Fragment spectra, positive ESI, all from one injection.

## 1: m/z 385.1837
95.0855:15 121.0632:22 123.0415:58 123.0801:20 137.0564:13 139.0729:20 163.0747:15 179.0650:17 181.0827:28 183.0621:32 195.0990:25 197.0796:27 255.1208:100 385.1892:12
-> Candidate ion formulas, none certain: C17H30NaO8+, score 0.18. Fragments with one fitting formula: 95.0855 C7H11+. tR 384 s.

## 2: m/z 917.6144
219.1740:10[C15H23O+] 415.1755:100[C23H27O7+] 416.1798:21 471.2379:89[C27H35O7+] 472.2410:27 527.3008:96[C31H43O7+] 528.3041:32 563.2271:23[C32H35O9+] 581.2382:29[C32H37O10+] 582.2408:11 619.2914:18[C36H43O9+] 637.3018:17[C36H45O10+] 675.3533:19[C40H51O9+] 731.4161:18[C44H59O9+]
-> [M+H]+ of C56H84O10; best candidate, uncertain: CC(C)(C)c1cc(CCC(=O)OCC(CO)(COC(=O)CCc2cc(C(C)(C)C)c(O)c(C(C)(C)C)c2)COC(=O)CCc2cc(C(C)(C)C)c(O)c(C(C)(C)C)c2)cc(C(C)(C)C)c1O. This scan alone may not settle the call. (p = 0.68). tR 420 s.
Structure candidates for C56H84O10 [M+H]+, most likely first: CC(C)(C)c1cc(CCC(=O)OCC(CO)(COC(=O)CCc2cc(C(C)(C)C)c(O)c(C(C)(C)C)c2)COC(=O)CCc2cc(C(C)(C)C)c(O)c(C(C)(C)C)c2)cc(C(C)(C)C)c1O, p=68% | other, p=32%

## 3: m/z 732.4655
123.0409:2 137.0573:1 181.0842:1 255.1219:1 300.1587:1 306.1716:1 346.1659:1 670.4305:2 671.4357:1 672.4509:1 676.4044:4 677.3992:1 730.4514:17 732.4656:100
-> Candidate ion formulas, none certain: C39H67NNaO10+, score 0.10. Mass differences fit C4H8 to 676.4044. tR 396 s.

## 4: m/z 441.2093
121.0612:28[C6H10NaO+] 123.0410:100 137.0564:30 181.0845:44 183.0596:33 193.0827:54 195.0956:31 209.0785:40 223.0931:29[C10H16NaO4+] 237.1087:35 251.1254:44 255.1208:28 311.1477:29 439.2277:27
-> C20H34NaO9+; most likely C20H34O9 as [M+Na]+. No structure assigned. This scan alone may not settle the call. (p = 0.81). tR 386 s.

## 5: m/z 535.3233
121.0628:8[C6H10NaO+] 123.0420:20 137.0561:9 181.0820:9 204.1394:9 209.0771:10 235.1268:9 236.1276:8 253.1055:7 255.1182:7 479.2632:10[C24H40NaO8+ (C4H8 lost)] 532.3903:13 533.3874:12 535.3234:100[precursor]
-> C28H48NaO8+; most likely C28H48O8 as [M+Na]+. No structure assigned. Another ion of the same compound would help confirm this. (p = 0.79). tR 385 s.

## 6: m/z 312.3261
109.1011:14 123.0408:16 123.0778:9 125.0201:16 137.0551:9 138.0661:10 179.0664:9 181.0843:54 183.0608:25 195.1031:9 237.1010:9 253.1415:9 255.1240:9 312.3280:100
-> Best ion formula, uncertain: C20H42NO+. The call may need more than this one scan. tR 409 s.

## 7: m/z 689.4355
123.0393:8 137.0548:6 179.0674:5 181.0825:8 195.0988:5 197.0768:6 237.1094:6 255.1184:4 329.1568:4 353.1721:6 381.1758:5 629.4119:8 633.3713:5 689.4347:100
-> Mass differences fit C4H8 to 633.3713, C2H4O2 to 629.4119. tR 380 s.

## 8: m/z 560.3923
123.0402:100 137.0559:35 181.0829:41 195.0967:47 197.0769:42 209.0758:38 221.1155:34 223.0930:34[C10H16NaO4+] 255.1206:55 295.1516:33 329.1587:33 558.3007:31 558.3798:37 560.3929:88[precursor]
-> Best ion formula, uncertain: C31H55NNaO6+. This scan alone may not settle the call. (p = 0.72). tR 405 s.

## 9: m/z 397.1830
123.0405:77 137.0550:31 163.0718:45[C8H12NaO2+] 181.0868:27 183.0611:59[C7H12NaO4+] 193.0861:33 207.0986:67[C10H16NaO3+] 209.0792:100 221.1143:32[C11H18NaO3+] 223.0938:43[C10H16NaO4+] 237.1115:56 265.1069:43 267.1213:72 397.1801:29[precursor]
-> C18H30NaO8+; most likely C18H30O8 as [M+Na]+. No structure assigned. This scan alone may not settle the call. (p = 0.84). tR 414 s.

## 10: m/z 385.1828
121.0613:43[C6H10NaO+] 123.0407:39 137.0567:44 138.0631:19 163.0726:15[C8H12NaO2+] 164.0812:14 179.1036:16[C9H16NaO2+] 181.0829:38 183.0623:60[C7H12NaO4+] 197.0769:15 237.1091:15 253.1019:20 255.1187:100 385.1863:17[precursor]
-> Best ion formula, uncertain: C17H30NaO8+. (p = 0.60). tR 421 s.

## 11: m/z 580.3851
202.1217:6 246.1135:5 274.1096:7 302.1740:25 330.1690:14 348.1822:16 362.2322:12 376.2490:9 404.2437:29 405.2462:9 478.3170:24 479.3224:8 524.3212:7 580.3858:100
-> Candidate ion formulas, none certain: C32H54NO8+, score 0.56. If C32H54NO8+: fragments: 524.3212 C28H46NO8+, 478.3170 C27H44NO6+, 404.2437 C23H34NO5+, 376.2490 C22H34NO4+, 362.2322 C21H32NO4+, 348.1822 C19H26NO5+, 302.1740 C18H24NO3+, 246.1135 C14H16NO3+, 202.1217 C13H16NO+. Mass differences fit C4H8 to 524.3212. tR 391 s.

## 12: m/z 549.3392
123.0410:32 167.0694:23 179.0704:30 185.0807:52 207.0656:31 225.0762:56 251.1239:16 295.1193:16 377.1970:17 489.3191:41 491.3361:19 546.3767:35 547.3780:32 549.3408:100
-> Mass differences fit C2H4O2 to 489.3191. tR 393 s.

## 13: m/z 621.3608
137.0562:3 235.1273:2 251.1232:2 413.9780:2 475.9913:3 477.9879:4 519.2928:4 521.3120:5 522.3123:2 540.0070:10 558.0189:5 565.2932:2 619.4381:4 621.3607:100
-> Best ion formula, uncertain: C34H53O10+. The call may need more than this one scan. tR 377 s.

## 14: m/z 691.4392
205.0838:6[C10H14NaO3+] 223.0962:5[C12H15O4+] 233.0801:7[C13H13O4+] 251.0906:28[C13H15O5+] 255.1196:5 269.1014:19[C13H17O6+] 325.1626:5 519.2881:6[C27H44NaO8+] 579.3141:5[C29H48NaO10+] 631.4196:18 632.4230:8 688.4751:19 689.4795:11 691.4396:100[precursor]
-> C37H64NaO10+; most likely C37H64O10 as [M+Na]+. No structure assigned. (p = 0.76). tR 421 s.

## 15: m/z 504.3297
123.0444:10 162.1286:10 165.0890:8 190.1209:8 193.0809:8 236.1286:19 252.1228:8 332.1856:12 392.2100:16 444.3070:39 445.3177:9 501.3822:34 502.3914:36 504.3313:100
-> Mass differences fit C2H4O2 to 444.3070. Fragments with one fitting formula: 162.1286 C11H16N+. tR 370 s.

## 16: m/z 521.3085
123.0821:3 123.1151:3 179.0673:5 209.0751:4 251.1240:3[C12H20NaO4+] 255.1210:3 264.1216:4 279.1506:4 351.1790:4 465.2459:16[C23H38NaO8+ (C4H8 lost)] 466.2549:4[C23H39NaO8+•] 519.3071:3 519.3986:7 521.3079:100[precursor]
-> C27H46NaO8+; most likely C27H46O8 as [M+Na]+. No structure assigned. This scan alone may not settle the call. (p = 0.80). tR 380 s.

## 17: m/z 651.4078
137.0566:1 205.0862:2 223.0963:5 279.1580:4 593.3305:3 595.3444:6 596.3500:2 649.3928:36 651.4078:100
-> Candidate ion formulas, none certain: C34H60NaO10+, score 0.13. Mass differences fit C4H8 to 595.3444. tR 400 s.

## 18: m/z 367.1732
109.1015:51[C8H13+] 121.0626:60[C6H10NaO+] 123.0411:100 123.0798:69[C8H11O+] 179.0677:36 181.0823:43 183.0619:41[C7H12NaO4+] 193.0834:55 209.0783:54 223.0944:47 235.0954:43 237.1091:58 307.1520:69[C15H24NaO5+ (C2H4O2 lost)] 365.1947:63
-> Best ion formula, uncertain: C17H28NaO7+. The call may need more than this one scan. (p = 0.70). tR 362 s.

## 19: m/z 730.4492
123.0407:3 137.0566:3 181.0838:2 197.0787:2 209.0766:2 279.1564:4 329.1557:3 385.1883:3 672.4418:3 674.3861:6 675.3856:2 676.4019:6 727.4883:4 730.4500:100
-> Candidate ion formulas, none certain: C39H65NNaO10+, score 0.09. Mass differences fit C4H8 to 674.3861. tR 400 s.

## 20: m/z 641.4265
187.0752:25[C12H11O2+] 215.0697:69[C13H11O3+] 219.0645:20[C12H11O4+] 233.0811:54[C13H13O4+] 261.0753:41[C14H13O5+] 261.1487:21[C16H21O3+] 263.0922:31[C14H15O5+] 275.1270:24[C16H19O4+] 279.0858:31[C14H15O6+] 289.1432:100[C17H21O4+] 307.0819:37[C15H15O7+] 317.1378:87[C18H21O5+] 363.2169:33[C21H31O5+] 391.2119:47
-> Best ion formula, uncertain: C35H61O10+. Another ion of the same compound would help confirm this. (p = 0.56). tR 406 s.

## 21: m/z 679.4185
123.0412:30 137.0548:17 181.0834:18 197.0814:12 209.0799:21 255.1204:15 265.1044:12 295.1482:14[C23H19+] 307.1510:12 323.1432:17[C24H19O+] 329.1525:19 381.1892:12 677.4734:22 679.4149:100[precursor]
-> [M+Na]+ of C39H60O8; best candidate, uncertain: CC(C)(C)c1cc(CCC(=O)OCC(CO)(CO)COC(=O)CCc2cc(C(C)(C)C)c(O)c(C(C)(C)C)c2)cc(C(C)(C)C)c1O. Another ion of the same compound would help confirm this. (p = 0.59). tR 363 s.

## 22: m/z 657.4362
149.0597:10[C9H9O2+] 163.1111:17[C11H15O+] 219.1738:13[C15H23O+] 267.1226:93 268.1258:16 323.1849:100[C18H27O5+] 324.1886:20 379.2468:4[C22H35O5+] 415.1755:27[C23H27O7+] 416.1797:7 433.1862:13[C23H29O8+] 471.2374:19[C27H35O7+] 527.2988:20[C31H43O7+] 528.3055:8
-> [M+H]+ of C39H60O8; best candidate, uncertain: CC(C)(C)c1cc(CCC(=O)OCC(CO)(CO)COC(=O)CCc2cc(C(C)(C)C)c(O)c(C(C)(C)C)c2)cc(C(C)(C)C)c1O. (p = 0.65). tR 362 s.
Structure candidates for C39H60O8 [M+H]+, most likely first: CC(C)(C)c1cc(CCC(=O)OCC(CO)(CO)COC(=O)CCc2cc(C(C)(C)C)c(O)c(C(C)(C)C)c2)cc(C(C)(C)C)c1O, p=65% | CC(C)(C)c1cc(CCC(=O)OCC(C)(COC(=O)CCc2cc(C(C)(C)C)c(O)c(C(C)(C)C)c2)C(O)O)cc(C(C)(C)C)c1O, p=7% | other, p=28%

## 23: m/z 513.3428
135.0800:17[C9H11O+] 161.0594:56[C10H9O2+] 163.0749:60[C10H11O2+] 179.0699:32 181.0490:100[C9H9O4+] 181.0855:24 189.0532:15[C11H9O3+] 191.0691:16[C11H11O3+] 207.0645:84[C11H11O4+] 209.0803:38 225.0761:34[C11H13O5+] 235.0598:56[C12H11O5+] 253.0713:53[C12H13O6+] 263.1283:18[C15H19O4+]
-> C28H49O8+; most likely C28H48O8 as [M+H]+. No structure assigned. (p = 0.85). tR 384 s.

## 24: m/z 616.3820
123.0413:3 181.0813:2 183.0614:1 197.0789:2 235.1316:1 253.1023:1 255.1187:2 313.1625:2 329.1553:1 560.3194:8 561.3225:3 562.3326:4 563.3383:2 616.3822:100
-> Mass differences fit C4H8 to 560.3194. tR 383 s.

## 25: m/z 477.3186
125.0584:14[C7H9O2+] 135.0430:9[C8H7O2+] 153.0539:56[C8H9O3+] 154.0564:5 171.0648:49[C8H11O4+] 172.0687:6 253.0669:3[C10H14NaO6+] 305.1714:12[C16H26NaO4+] 365.1938:25[C18H30NaO6+] 366.1962:6 417.2982:13 418.3048:3 475.4091:5 477.3192:100[precursor]
-> C26H46NaO6+; most likely C26H46O6 as [M+Na]+. No structure assigned. (p = 0.90). tR 402 s.
Structure candidates for C26H46O6 [M+Na]+, most likely first: CCCCC(CC)COC(=O)C1CCC(OC(C)=O)CC1C(=O)OCC(CC)CCCC (in silico), p=6% | CCCCC(CC)COC(=O)C1CC(OC(C)=O)CC(C(=O)OCC(CC)CCCC)C1 (in silico), p=4% | other, p=90%

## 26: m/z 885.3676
119.0852:62[C9H11+] 377.0558:8 455.1032:9 571.1628:8 649.2114:25 650.2149:10 689.2430:30 690.2455:13 729.2737:8[C41H47O8P2+] 767.2900:59 768.2929:28 807.3226:40[C47H53O8P2+ (C6H6 lost)] 808.3220:21[C47H54O8P2+•] 885.3672:100[precursor]
-> [M+H]+ of C53H58O8P2; best candidate, uncertain: CC(C)(c1ccccc1)c1ccc(OP2(=O)OCC3(CO2)COP(=O)(Oc2ccc(C(C)(C)c4ccccc4)cc2C(C)(C)c2ccccc2)OC3)c(C(C)(C)c2ccccc2)c1. (p = 0.55). tR 399 s.
Structure candidates for C53H58O8P2 [M+H]+, most likely first: CC(C)(c1ccccc1)c1ccc(OP2(=O)OCC3(CO2)COP(=O)(Oc2ccc(C(C)(C)c4ccccc4)cc2C(C)(C)c2ccccc2)OC3)c(C(C)(C)c2ccccc2)c1, p=55% | other, p=45%

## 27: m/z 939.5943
121.0610:6[C6H10NaO+] 123.0406:13 137.0580:9 181.0830:6 197.0793:10 209.0776:9 237.1106:10 251.1265:6 265.1048:6 269.1324:8[C21H17+] 341.1599:6[C17H25O7+] 937.5418:7 937.5879:7 939.5944:100
-> [M+Na]+ of C56H84O10; best candidate, uncertain: CC(C)(C)c1cc(CCC(=O)OCC(CO)(COC(=O)CCc2cc(C(C)(C)C)c(O)c(C(C)(C)C)c2)COC(=O)CCc2cc(C(C)(C)C)c(O)c(C(C)(C)C)c2)cc(C(C)(C)C)c1O. Another ion of the same compound would help confirm this. (p = 0.64). tR 421 s.

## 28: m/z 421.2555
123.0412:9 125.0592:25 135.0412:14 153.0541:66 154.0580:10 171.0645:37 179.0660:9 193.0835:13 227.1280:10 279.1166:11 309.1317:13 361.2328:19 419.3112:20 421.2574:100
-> Mass differences fit C2H4O2 to 361.2328. tR 366 s.

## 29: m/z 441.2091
123.0408:100 137.0561:62 179.1053:43[C11H15O2+] 181.0820:80 183.0620:78[C7H12NaO4+] 197.0789:49 209.0788:92 237.1097:92 237.1468:46 253.1058:46 255.1203:79 267.1190:51 311.1488:46[C16H23O6+] 439.2287:46
-> C20H34NaO9+; most likely C20H34O9 as [M+Na]+. No structure assigned. This scan alone may not settle the call. (p = 0.75). tR 407 s.

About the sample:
MS platform: impact HD
Study design: Diverse fungal isolates were grown on a Cheerios-based medium and their extracts profiled by LC-MS/MS for GNPS molecular networking. Runs include fungal samples, medium controls, blanks and pooled QC.
Run type: blank
Project: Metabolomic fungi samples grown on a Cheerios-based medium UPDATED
